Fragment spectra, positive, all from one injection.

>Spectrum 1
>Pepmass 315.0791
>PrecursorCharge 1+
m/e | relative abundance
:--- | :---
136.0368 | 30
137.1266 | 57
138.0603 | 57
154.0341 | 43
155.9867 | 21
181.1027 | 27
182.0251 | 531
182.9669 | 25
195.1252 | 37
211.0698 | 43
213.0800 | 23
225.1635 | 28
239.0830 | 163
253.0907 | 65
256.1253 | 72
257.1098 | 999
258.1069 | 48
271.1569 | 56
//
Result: Best ion formula, uncertain: C10H16N2NaO8+. This scan alone may not settle the call. Some main peaks are unassigned, so the spectrum may be mixed. Observed at 119 s.

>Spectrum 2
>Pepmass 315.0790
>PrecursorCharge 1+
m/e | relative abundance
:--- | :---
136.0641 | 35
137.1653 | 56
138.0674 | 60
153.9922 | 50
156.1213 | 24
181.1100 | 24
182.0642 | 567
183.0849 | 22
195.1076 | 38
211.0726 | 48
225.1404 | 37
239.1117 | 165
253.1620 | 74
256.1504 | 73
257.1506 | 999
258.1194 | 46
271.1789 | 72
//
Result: Ion formula C10H16N2NaO8+; adduct and structure open. This scan alone may not settle the call. Some main peaks are unassigned, so the spectrum may be mixed. Observed at 120 s.

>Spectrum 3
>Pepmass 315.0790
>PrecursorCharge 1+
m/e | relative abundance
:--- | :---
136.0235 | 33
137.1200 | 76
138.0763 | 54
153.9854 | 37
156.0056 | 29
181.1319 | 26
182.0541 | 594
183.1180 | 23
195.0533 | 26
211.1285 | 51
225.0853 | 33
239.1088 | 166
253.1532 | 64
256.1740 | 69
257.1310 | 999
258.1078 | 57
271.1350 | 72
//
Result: Best ion formula, uncertain: C10H16N2NaO8+. This scan alone may not settle the call. Some main peaks are unassigned, so the spectrum may be mixed. Observed at 121 s.

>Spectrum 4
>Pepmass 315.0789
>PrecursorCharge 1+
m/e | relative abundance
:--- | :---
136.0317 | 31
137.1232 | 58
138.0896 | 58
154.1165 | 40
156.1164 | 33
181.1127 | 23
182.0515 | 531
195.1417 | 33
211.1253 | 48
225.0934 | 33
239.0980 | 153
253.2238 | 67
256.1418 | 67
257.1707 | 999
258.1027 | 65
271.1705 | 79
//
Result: Ion formula C10H16N2NaO8+; adduct and structure open. This scan alone may not settle the call. Some main peaks are unassigned, so the spectrum may be mixed. Observed at 122 s.

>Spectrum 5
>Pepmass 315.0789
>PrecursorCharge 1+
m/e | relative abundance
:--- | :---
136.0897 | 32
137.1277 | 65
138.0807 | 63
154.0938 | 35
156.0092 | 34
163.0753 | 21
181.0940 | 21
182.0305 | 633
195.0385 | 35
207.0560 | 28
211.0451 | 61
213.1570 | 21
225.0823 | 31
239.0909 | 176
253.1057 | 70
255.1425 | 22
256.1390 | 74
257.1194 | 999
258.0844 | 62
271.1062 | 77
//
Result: Best ion formula, uncertain: C10H16N2NaO8+. This scan alone may not settle the call. Some main peaks are unassigned, so the spectrum may be mixed. Observed at 123 s.

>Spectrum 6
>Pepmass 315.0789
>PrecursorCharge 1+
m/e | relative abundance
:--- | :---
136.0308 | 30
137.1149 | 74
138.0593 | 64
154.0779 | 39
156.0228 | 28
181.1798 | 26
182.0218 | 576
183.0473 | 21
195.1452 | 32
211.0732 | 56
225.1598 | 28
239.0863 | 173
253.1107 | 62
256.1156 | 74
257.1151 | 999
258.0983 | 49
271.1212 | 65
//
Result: Best ion formula, uncertain: C10H16N2NaO8+. This scan alone may not settle the call. Some main peaks are unassigned, so the spectrum may be mixed. Observed at 124 s.

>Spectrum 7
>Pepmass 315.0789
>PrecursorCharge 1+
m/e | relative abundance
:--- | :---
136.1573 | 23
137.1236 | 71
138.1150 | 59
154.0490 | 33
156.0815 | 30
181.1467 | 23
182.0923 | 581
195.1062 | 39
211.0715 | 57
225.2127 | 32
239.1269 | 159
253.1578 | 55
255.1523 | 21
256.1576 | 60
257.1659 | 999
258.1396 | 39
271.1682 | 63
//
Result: Best ion formula, uncertain: C10H16N2NaO8+. This scan alone may not settle the call. Some main peaks are unassigned, so the spectrum may be mixed. Observed at 125 s.

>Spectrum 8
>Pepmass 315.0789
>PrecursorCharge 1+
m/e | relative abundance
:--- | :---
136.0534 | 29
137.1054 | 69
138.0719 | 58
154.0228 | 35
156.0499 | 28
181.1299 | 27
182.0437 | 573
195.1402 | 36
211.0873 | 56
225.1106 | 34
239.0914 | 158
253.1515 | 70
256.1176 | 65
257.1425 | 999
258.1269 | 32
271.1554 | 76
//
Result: Best ion formula, uncertain: C10H16N2NaO8+. This scan alone may not settle the call. Some main peaks are unassigned, so the spectrum may be mixed. Observed at 125 s.

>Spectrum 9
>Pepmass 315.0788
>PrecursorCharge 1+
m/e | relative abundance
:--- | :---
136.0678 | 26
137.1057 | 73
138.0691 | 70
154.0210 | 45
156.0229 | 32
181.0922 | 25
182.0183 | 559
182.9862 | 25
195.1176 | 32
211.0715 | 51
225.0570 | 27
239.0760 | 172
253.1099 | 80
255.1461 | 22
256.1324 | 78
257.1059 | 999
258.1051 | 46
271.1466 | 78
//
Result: Best ion formula, uncertain: C10H16N2NaO8+. This scan alone may not settle the call. Some main peaks are unassigned, so the spectrum may be mixed. Observed at 126 s.

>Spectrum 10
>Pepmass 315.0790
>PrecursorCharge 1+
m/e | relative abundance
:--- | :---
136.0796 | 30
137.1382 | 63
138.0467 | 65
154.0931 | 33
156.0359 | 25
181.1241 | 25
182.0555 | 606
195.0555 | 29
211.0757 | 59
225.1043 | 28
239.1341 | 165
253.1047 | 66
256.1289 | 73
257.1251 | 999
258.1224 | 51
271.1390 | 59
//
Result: Best ion formula, uncertain: C10H16N2NaO8+. This scan alone may not settle the call. Some main peaks are unassigned, so the spectrum may be mixed. Observed at 127 s.

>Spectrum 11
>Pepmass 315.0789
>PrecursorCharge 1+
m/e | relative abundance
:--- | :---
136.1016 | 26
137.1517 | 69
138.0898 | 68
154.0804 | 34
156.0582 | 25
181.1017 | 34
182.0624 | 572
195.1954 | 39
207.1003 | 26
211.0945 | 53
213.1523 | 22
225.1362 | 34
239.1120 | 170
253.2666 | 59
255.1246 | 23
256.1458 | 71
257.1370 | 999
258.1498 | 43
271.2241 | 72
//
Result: Best ion formula, uncertain: C10H16N2NaO8+. This scan alone may not settle the call. Some main peaks are unassigned, so the spectrum may be mixed. Observed at 128 s.

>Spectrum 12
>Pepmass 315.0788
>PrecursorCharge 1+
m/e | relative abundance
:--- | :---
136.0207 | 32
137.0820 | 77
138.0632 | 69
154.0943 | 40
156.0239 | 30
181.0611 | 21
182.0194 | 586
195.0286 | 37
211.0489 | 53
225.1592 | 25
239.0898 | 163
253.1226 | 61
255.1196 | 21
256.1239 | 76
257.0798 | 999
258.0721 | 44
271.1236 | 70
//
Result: Best ion formula, uncertain: C10H16N2NaO8+. This scan alone may not settle the call. Some main peaks are unassigned, so the spectrum may be mixed. Observed at 129 s.

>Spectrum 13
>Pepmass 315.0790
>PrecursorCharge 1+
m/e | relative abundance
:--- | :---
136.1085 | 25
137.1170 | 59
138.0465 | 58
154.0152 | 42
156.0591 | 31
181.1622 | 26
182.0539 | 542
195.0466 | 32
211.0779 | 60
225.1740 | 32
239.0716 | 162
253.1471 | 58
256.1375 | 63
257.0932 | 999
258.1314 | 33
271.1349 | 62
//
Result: Best ion formula, uncertain: C10H16N2NaO8+. This scan alone may not settle the call. Some main peaks are unassigned, so the spectrum may be mixed. Observed at 130 s.

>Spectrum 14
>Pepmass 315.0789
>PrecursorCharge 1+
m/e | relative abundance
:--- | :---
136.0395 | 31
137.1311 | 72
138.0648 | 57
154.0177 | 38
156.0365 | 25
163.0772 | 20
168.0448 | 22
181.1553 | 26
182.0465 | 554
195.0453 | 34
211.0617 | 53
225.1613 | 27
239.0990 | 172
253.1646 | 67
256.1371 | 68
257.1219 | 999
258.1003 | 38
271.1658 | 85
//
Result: Best ion formula, uncertain: C10H16N2NaO8+. Some main peaks are unassigned, so the spectrum may be mixed. Observed at 130 s.

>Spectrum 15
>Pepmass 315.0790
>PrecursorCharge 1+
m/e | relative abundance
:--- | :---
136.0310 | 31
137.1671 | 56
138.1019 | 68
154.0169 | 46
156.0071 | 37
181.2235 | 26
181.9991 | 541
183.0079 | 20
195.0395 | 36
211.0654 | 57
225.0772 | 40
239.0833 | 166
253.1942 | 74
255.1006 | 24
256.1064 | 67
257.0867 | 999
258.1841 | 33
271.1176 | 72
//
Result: Likely EDTA, O=C(O)CN(CCN(CC(=O)O)CC(=O)O)CC(=O)O (C10H16N2O8, [M+Na]+). This scan alone may not settle the call. Estimated probability 0.74. Observed at 131 s.
Ranked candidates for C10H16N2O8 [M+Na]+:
- EDTA, O=C(O)CN(CCN(CC(=O)O)CC(=O)O)CC(=O)O (74%)
- other (26%)

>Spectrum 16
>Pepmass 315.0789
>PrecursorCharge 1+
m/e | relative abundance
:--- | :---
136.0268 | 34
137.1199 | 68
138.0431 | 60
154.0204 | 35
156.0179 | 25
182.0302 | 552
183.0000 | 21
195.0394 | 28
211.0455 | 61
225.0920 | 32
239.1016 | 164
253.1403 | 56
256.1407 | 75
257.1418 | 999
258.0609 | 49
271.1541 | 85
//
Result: Best ion formula, uncertain: C10H16N2NaO8+. This scan alone may not settle the call. Some main peaks are unassigned, so the spectrum may be mixed. Observed at 132 s.

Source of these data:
Species: Homo sapiens
Instrument: LTQ Orbitrap Velos (Thermo Scientific)
Material: maternal plasma
Title: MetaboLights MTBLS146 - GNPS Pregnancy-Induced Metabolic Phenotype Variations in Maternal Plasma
